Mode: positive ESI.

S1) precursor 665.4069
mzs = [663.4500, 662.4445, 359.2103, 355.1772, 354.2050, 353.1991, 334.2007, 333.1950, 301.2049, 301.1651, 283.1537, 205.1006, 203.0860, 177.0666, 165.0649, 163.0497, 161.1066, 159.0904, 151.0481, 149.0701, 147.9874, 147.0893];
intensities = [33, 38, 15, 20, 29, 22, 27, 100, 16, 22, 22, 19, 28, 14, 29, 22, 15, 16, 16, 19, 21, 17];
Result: Unassigned. tR 472 s.

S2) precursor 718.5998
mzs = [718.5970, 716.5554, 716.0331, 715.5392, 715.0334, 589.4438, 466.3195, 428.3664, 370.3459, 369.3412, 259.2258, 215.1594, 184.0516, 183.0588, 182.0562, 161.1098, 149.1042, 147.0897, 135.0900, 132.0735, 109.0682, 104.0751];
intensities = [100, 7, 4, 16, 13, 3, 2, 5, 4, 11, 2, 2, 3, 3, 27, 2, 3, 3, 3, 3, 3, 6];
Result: Tentative composition C44H80NO6+. tR 667 s.

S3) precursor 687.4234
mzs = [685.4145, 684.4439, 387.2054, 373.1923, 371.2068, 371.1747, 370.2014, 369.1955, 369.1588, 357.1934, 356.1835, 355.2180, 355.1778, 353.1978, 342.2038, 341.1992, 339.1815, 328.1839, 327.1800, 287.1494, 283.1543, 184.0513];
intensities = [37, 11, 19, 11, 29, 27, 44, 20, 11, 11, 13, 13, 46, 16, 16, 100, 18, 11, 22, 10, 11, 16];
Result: Ranked ion formulas (unconfirmed): C38H59N2O9+ (score 0.14, explains 90%). tR 497 s.

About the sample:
Organism: Sarcophyton glaucum
MS platform: maXis
Method: C18 reverse phase, ESI positive, maXis
Material: soft coral crude extract
Strain: S. glaucum clade D
Extract: dichloromethane-methanol (1:1)
Latitude and longitude as deposited: 7.70 N, 134.56 E
Project: Sarcophyton coral samples from Palau
